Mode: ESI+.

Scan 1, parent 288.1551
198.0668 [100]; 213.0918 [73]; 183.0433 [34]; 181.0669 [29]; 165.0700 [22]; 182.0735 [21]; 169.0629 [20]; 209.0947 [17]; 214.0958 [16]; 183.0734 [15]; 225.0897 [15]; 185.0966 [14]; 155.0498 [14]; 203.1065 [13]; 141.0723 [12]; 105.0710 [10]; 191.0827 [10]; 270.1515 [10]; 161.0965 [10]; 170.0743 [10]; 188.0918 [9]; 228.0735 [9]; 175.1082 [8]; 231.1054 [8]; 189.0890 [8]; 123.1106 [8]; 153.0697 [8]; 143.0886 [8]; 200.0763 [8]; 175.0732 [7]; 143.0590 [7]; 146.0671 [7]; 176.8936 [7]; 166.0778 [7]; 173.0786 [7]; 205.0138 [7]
Likely calcium adduct ion: CaC11H29O4Na+. (p = 0.64). Eluted at 2.2 min.

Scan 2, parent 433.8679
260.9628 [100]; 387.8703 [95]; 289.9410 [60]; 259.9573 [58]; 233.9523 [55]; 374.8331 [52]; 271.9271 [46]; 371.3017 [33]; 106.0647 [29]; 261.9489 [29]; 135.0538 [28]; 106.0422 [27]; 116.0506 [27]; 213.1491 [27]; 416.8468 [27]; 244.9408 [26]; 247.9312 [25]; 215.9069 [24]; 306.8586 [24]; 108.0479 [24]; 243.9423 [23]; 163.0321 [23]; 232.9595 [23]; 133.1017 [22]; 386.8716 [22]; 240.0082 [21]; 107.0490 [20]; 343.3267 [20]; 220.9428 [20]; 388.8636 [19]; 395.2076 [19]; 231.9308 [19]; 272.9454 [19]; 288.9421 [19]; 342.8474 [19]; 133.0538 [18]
Likely inorganic or metal-containing ion. A better scan would help confirm this. (p = 0.77). Eluted at 2.7 min.

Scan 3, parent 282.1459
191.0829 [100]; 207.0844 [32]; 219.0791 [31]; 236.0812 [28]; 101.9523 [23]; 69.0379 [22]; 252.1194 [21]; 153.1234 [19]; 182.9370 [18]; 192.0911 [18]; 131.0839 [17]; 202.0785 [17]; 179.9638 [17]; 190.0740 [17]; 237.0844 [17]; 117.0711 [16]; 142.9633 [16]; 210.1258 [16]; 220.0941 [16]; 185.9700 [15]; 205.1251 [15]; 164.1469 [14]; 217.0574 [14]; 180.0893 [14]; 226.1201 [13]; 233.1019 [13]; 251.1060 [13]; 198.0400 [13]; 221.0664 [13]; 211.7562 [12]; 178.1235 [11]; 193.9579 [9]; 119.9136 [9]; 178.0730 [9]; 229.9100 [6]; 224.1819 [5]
Best ion formula, uncertain: C16H21NNaO2+. This ion alone may not settle the call. Much of the strong signal is not assigned to this ion. Eluted at 3.8 min.

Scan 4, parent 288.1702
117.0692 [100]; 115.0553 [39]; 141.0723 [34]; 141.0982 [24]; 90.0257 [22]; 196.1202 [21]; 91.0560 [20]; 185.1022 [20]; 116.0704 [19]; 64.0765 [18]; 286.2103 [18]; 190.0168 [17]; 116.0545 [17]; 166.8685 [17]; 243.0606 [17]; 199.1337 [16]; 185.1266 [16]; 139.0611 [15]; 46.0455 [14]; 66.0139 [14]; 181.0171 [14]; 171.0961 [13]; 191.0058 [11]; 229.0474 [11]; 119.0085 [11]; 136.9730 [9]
Best ion formula, uncertain: C16H22N3O2+. A better scan would help confirm this. Much of the strong signal is not assigned to this ion. Eluted at 4.3 min.

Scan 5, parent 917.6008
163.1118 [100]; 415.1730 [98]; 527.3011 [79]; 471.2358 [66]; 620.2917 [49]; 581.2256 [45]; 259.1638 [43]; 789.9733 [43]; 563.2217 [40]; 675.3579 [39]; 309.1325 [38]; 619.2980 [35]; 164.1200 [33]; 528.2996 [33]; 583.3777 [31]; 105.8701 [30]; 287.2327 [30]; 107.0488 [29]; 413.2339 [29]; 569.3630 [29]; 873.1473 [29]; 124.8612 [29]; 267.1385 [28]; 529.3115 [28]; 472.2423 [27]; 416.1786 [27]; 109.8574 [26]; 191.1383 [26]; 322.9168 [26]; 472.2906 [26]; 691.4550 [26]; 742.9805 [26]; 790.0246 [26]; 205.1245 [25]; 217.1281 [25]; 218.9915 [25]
Best ion formula, uncertain: C56H87O6P2+. This ion alone may not settle the call. Eluted at 8.3 min.

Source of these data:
Instrument: maXis
Run type: standard
Dose: 10 µM
Extract: methanol
Project: NIH Pharmacologically Active Library
